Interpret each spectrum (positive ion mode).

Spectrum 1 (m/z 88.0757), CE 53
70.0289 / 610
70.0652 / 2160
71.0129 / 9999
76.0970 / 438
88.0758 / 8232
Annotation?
Composition C4H10NO+; not identified further. A better scan would help confirm this. The spectrum may be mixed. Retention time: 29.3 min.

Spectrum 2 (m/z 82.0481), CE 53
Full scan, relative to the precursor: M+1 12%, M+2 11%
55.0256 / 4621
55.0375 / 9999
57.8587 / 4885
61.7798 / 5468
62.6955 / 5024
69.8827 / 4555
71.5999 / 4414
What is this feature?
Composition C4H5N2+; not identified further. What was isolated is the M+1 isotope of that ion. Retention time: 29.5 min.

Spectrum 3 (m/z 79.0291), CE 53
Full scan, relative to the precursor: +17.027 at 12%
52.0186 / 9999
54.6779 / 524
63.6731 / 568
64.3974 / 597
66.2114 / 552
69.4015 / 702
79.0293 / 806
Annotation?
Likely formula C4H2N2 ([M+H]+, ion C4H3N2+). A better scan would help confirm this. Estimated probability 0.89. Retention time: 29.3 min.
Structure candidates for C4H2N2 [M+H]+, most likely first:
30% fumaronitrile, N#CC=CC#N
70% none of these
Peak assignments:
79.0293 C4H3N2+ (precursor)
52.0186 C3H2N+ (HCN lost)

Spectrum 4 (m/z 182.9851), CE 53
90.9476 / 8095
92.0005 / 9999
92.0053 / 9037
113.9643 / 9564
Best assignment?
Reads as inorganic or metal-containing ion. A better scan would help confirm this. Estimated probability 0.78. Retention time: 29.1 min.

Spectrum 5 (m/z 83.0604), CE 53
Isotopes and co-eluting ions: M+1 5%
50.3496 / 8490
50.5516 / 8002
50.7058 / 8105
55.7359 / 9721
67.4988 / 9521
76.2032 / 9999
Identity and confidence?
Composition C4H7N2+; not identified further. A better scan would help confirm this. Some main peaks are unassigned, so the spectrum may be mixed. Retention time: 29.4 min.

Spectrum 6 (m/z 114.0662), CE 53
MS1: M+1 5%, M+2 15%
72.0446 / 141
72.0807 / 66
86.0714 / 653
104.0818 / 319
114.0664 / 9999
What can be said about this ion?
[M+H]+ of C4H7N3O, probably Creatinine, CN1CC(=O)NC1=N. Estimated probability 0.71. Retention time: 29.5 min.
Structure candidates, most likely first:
71% Creatinine, CN1CC(=O)NC1=N as [M+H]+
5% Creatine, CN(CC(=O)O)C(=N)N as [M+H-H2O]+
24% none of these
Peak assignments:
114.0664 C4H8N3O+ (precursor)
86.0714 C3H8N3+ (CO lost)
72.0446 C3H6NO+ (CH2N2 lost)

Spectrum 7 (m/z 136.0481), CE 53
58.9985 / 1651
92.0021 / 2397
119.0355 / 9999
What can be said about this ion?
Composition C4H7N3NaO+; not identified further. This ion alone may not settle the call. The spectrum may be mixed. Retention time: 29.2 min.

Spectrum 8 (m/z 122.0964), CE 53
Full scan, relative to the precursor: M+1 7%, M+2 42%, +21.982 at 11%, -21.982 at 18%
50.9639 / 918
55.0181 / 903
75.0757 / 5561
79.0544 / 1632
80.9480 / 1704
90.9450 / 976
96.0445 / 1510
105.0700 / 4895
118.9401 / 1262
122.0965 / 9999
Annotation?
Composition C8H12N+; not identified further. Retention time: 29.5 min.

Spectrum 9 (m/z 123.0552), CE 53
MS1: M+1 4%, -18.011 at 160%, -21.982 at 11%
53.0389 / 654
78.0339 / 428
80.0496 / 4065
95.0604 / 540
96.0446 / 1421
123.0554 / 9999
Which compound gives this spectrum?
[M+H]+ of C6H6N2O; best candidate, uncertain: Nicotinamide, NC(=O)c1cccnc1. Class: Pyridines and derivatives. Estimated probability 0.63. Retention time: 29.3 min.
Structure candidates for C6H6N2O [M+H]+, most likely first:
63% Nicotinamide, NC(=O)c1cccnc1
37% none of these
Peak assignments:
123.0554 C6H7N2O+ (precursor)
96.0446 C5H6NO+ (HCN lost)
95.0604 C5H7N2+ (CO lost)
80.0496 C5H6N+ (HNCO lost)
78.0339 C5H4N+ (CH3NO lost)
53.0389 C4H5+ (C2H2N2O lost)

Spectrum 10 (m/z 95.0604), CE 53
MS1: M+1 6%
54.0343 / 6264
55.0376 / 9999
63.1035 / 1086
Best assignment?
Composition C5H7N2+; not identified further. Some main peaks are unassigned, so the spectrum may be mixed. Retention time: 29.1 min.

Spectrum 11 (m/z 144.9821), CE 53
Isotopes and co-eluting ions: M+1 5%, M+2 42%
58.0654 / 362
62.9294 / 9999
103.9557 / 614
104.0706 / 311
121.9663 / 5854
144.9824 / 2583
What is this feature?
Reads as inorganic or metal-containing ion. Estimated probability 0.80. Retention time: 29.3 min.

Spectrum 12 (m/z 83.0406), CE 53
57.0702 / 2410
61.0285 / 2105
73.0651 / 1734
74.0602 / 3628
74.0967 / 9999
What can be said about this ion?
No formula scored well. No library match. The spectrum may be mixed. Retention time: 29.4 min.

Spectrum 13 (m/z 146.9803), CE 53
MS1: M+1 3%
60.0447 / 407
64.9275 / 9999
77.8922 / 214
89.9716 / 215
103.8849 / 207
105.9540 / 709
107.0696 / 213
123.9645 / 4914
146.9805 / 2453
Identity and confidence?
Reads as inorganic or metal-containing ion. Estimated probability 0.80. Retention time: 29.5 min.

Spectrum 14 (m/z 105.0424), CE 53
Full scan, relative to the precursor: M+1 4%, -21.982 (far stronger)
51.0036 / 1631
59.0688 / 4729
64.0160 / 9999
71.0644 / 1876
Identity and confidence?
Tentative composition C4H6N2Na+. Estimated probability 0.51. Retention time: 29.3 min.
Peak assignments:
64.0160 C2H3NNa+ (C2H3N lost)

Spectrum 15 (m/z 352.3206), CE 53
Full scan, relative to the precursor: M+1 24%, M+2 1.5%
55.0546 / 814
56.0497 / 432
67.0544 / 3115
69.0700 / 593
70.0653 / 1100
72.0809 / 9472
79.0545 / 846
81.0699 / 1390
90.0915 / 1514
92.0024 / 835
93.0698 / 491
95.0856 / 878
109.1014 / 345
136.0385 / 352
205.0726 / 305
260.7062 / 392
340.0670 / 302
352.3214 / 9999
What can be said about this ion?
[M+H]+ of C22H41NO2; a weak lead is 2-(dimethylamino)ethyl (9Z,12Z)-octadeca-9,12-dienoate, CCCCCC=CCC=CCCCCCCCC(=O)OCCN(C)C or something close to it. Estimated probability 0.54. Retention time: 29.2 min.
Structure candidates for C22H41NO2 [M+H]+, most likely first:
54% 2-(dimethylamino)ethyl (9Z,12Z)-octadeca-9,12-dienoate, CCCCCC=CCC=CCCCCCCCC(=O)OCCN(C)C
5% N-(1-hydroxybutan-2-yl)octadeca-9,12-dienamide, CCCCCC=CCC=CCCCCCCCC(=O)NC(CC)CO
41% none of these
Peak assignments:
352.3214 C22H42NO2+ (precursor)
95.0856 C7H11+
93.0698 C7H9+
90.0915 C4H12NO+
81.0699 C6H9+
79.0545 C6H7+
72.0809 C4H10N+
70.0653 C4H8N+
69.0700 C5H9+
67.0544 C5H7+
56.0497 C3H6N+
55.0546 C4H7+

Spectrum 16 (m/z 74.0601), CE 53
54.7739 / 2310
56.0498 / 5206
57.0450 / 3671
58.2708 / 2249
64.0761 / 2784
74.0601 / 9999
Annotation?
Likely formula C3H7NO ([M+H]+, ion C3H8NO+). The spectrum may be mixed. Retention time: 29.5 min.

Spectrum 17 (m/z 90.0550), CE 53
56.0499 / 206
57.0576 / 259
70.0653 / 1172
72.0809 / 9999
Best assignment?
Composition C3H8NO2+; not identified further. Some main peaks are unassigned, so the spectrum may be mixed. The spectrum may be mixed. Retention time: 29.2 min.

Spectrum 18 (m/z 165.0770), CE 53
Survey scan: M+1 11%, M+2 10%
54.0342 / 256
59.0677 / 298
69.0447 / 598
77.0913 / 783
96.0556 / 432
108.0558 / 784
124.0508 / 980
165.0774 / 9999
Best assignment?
Tentative composition C7H9N4O+. Estimated probability 0.84. Retention time: 29.2 min.
Peak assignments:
165.0774 C7H9N4O+ (precursor)
124.0508 C5H6N3O+ (C2H3N lost)
108.0558 C5H6N3+ (C2H3NO lost)
96.0556 C4H6N3+ (C3H3NO lost)
69.0447 C3H5N2+ (C4H4N2O lost)
54.0342 C3H4N+

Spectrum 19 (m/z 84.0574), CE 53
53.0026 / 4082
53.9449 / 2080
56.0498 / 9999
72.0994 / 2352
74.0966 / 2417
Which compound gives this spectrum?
Small ions: 56.0498 C3H6N+. No formula scored well. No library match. The spectrum may be mixed. Retention time: 29.1 min.

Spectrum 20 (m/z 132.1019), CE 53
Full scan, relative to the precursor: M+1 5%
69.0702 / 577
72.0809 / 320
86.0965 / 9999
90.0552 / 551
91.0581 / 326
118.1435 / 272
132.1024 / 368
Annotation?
[M+H]+ of C6H13NO2; a weak lead is Leucine, CC(C)CC(N)C(=O)O or something close to it. Estimated probability 0.55. Retention time: 29.2 min.
Structure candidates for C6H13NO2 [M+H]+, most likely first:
27% Leucine, CC(C)CC(N)C(=O)O
9% Isoleucine, CCC(C)C(N)C(=O)O
64% none of these
Peak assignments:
132.1024 C6H14NO2+ (precursor)
90.0552 C3H8NO2+ (C3H6 lost)
86.0965 C5H12N+ (CH2O2 lost)
69.0702 C5H9+ (CH5NO2 lost)

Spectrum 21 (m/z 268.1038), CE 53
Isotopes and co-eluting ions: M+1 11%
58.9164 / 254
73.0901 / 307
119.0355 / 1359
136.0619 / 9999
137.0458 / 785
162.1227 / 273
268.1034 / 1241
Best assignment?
[M+H]+ of C10H13N5O4, probably Adenosine, Nc1ncnc2c1ncn2C1OC(CO)C(O)C1O. Estimated probability 0.84. Retention time: 29.2 min.
Structure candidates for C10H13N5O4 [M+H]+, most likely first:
84% Adenosine, Nc1ncnc2c1ncn2C1OC(CO)C(O)C1O
16% none of these
Peak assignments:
268.1034 C10H14N5O4+ (precursor)
137.0458 C5H5N4O+
136.0619 C5H6N5+ protonated adenine
119.0355 C5H3N4+

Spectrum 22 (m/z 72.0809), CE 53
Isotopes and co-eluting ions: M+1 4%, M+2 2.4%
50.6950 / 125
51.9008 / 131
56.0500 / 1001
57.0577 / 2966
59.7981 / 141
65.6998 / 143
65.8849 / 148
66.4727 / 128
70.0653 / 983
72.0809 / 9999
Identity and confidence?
Composition C4H10N+; not identified further. Estimated probability 1.00. Retention time: 29.2 min.
Peak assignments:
72.0809 C4H10N+ (precursor)
56.0500 C3H6N+ (CH4 lost)

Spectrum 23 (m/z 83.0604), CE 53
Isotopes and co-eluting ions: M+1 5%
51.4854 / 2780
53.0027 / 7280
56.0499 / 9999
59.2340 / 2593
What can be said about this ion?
Likely formula C4H6N2 ([M+H]+, ion C4H7N2+). Some main peaks are unassigned, so the spectrum may be mixed. Retention time: 29.4 min.

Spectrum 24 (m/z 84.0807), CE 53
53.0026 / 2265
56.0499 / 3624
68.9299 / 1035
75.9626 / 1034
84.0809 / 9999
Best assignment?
Composition C5H10N+; not identified further. Possibly formed in the source. The spectrum may be mixed. Retention time: 29.2 min.

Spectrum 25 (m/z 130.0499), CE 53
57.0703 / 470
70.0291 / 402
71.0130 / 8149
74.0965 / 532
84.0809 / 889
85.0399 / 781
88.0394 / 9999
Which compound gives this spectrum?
Likely formula C5H7NO3 ([M+H]+, ion C5H8NO3+). Estimated probability 0.88. The spectrum may be mixed. Retention time: 29.4 min.
Peak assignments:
88.0394 C3H6NO2+ (C2H2O lost)
71.0130 C3H3O2+ (C2H5NO lost)
70.0291 C3H4NO+ (C2H4O2 lost)

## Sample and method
Acquired on: Thermo Q Exactive Orbitrap
Preparation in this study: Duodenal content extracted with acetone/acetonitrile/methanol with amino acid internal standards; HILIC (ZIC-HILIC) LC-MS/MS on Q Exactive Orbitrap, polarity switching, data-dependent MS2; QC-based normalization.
Run type: pooled QC
Run details: sample source: Quality Control; treatment group: Quality Control; chromatography: HILIC; Merck SeQuant ZIC-HILIC (150 x 2.1 mm, 5 µm); material: Duodenum
Dataset: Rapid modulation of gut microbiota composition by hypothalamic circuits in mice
